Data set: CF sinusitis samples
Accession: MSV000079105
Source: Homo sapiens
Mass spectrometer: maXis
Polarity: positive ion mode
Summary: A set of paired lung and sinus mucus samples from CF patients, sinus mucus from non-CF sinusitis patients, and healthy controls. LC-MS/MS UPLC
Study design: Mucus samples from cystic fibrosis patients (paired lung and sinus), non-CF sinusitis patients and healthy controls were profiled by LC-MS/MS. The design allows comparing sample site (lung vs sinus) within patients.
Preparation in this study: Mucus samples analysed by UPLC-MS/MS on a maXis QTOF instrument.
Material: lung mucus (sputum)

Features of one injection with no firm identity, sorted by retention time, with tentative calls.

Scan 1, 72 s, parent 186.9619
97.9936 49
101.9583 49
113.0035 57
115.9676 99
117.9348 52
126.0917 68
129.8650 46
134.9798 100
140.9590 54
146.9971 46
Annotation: Reads as inorganic or metal-containing ion.

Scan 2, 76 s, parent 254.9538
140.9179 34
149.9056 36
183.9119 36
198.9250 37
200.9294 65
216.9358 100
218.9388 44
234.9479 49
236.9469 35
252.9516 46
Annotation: Reads as inorganic or metal-containing ion.

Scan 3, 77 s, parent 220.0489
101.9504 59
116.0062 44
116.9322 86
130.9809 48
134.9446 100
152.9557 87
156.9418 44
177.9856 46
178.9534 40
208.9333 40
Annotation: Reads as inorganic or metal-containing ion.

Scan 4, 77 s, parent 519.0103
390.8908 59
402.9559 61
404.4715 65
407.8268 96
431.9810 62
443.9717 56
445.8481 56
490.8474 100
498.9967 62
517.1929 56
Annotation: Reads as inorganic or metal-containing ion.

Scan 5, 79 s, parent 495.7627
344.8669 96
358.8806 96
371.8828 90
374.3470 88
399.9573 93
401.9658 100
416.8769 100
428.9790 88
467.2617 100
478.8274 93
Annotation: Reads as inorganic or metal-containing ion.

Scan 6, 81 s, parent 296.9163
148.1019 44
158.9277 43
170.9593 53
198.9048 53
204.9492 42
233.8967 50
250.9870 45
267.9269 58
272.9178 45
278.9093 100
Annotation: Reads as inorganic or metal-containing ion.

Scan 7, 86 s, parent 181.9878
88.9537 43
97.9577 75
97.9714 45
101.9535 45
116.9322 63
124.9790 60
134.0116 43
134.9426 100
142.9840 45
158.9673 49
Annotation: Reads as inorganic or metal-containing ion.

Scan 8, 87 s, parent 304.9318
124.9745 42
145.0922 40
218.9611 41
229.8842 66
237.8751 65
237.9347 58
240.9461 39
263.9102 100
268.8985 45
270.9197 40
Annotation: Reads as inorganic or metal-containing ion.
